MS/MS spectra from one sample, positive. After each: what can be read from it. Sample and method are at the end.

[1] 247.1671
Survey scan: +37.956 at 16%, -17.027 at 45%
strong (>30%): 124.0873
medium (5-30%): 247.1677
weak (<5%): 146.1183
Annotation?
Best ion formula, uncertain: C12H19N6+. Retention 5.0 min. Collision energy 30.
Fragment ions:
247.1677 precursor
124.0873 C6H10N3+ loss of C6H9N3

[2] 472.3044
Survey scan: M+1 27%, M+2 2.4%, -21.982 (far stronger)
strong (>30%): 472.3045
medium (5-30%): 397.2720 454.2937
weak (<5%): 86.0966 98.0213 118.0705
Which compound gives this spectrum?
[M+Na]+ of C26H43NO5; best candidate, uncertain: glycodeoxycholic acid, CC(CCC(=O)NCC(=O)O)C1CCC2C3CCC4CC(O)CCC4(C)C3CC(O)C12C. Class: Steroids and steroid derivatives. Retention 5.0 min. Collision energy 30.
Ranked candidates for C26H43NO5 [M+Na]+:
0.53 glycodeoxycholic acid, CC(CCC(=O)NCC(=O)O)C1CCC2C3CCC4CC(O)CCC4(C)C3CC(O)C12C
0.06 CC(CCC(=O)NCC(=O)O)C1CCC2C3C(O)CC4CCCCC4(C)C3CC(O)C12C (in silico)
0.04 Glycohyodeoxycholic acid, CC(CCC(=O)NCC(=O)O)C1CCC2C3CC(O)C4CC(O)CCC4(C)C3CCC12C
0.37 other
Fragment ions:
472.3045 precursor
454.2937 C26H41NNaO4+ loss of H2O
397.2720 C24H38NaO3+ loss of C2H5NO2
98.0213 C2H5NNaO2+
86.0966 C5H12N+

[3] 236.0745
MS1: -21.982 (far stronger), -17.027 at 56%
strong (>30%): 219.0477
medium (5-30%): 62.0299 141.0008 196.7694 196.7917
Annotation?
Best ion formula, uncertain: C12H14NO2S+. Retention 5.0 min. Collision energy 30.
Fragment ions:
219.0477 C12H11O2S+ loss of NH3
141.0008 C6H5O2S+ loss of C6H9N

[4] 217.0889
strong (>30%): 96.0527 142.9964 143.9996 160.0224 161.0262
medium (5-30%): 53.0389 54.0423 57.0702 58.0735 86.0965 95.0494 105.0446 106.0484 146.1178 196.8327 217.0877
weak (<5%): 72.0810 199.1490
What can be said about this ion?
Reads as magnesium adduct ion (MgC4H16N3O4Na+). Retention 5.0 min. Collision energy 30.

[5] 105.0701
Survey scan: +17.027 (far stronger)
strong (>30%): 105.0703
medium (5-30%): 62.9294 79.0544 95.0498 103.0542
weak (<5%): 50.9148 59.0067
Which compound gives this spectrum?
Composition C8H9+; not identified further. A better scan would help confirm this. Retention 5.0 min. Collision energy 30.

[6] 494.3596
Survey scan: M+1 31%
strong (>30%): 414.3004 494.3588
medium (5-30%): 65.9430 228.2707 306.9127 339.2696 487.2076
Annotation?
Formula candidates: C27H48N3O5+ (49% of fragment height). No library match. Retention 5.0 min. Collision energy 30.

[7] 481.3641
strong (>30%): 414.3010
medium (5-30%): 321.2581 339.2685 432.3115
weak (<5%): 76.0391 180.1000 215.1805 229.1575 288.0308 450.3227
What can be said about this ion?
C27H49N2O5+; most likely C27H45NO5 as [M+NH4]+. No structure assigned. Class: Steroids and steroid derivatives. Retention 5.0 min. Collision energy 30.
Ranked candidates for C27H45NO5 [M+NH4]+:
0.30 COC1CCC2(C)C(C1)CC(O)C1C2CCC2(C)C(C(C)CCC(=O)NCC(=O)O)CCC12
0.21 COC1CC2CC(O)CCC2(C)C2CCC3(C)C(C(C)CCC(=O)NCC(=O)O)CCC3C12
0.49 other
Fragment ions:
450.3227 C26H44NO5+ loss of CH5N
432.3115 C26H42NO4+ loss of CH7NO
414.3010 C26H40NO3+ loss of CH9NO2
339.2685 C24H35O+ loss of C3H14N2O4
321.2581 C24H33+ loss of C3H16N2O5

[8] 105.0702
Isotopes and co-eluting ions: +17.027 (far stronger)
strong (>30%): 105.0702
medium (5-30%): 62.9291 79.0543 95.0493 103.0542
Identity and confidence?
Composition C8H9+; not identified further. Retention 5.0 min. Collision energy 30.

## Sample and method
Sample origin: Homo sapiens
Mass spectrometer: Thermo Q Exactive Plus Orbitrap
Sample metadata: time: time point 5; method: HILIC, positive mode; material: jejunum lumen supernatant; factor: Time point 5
Data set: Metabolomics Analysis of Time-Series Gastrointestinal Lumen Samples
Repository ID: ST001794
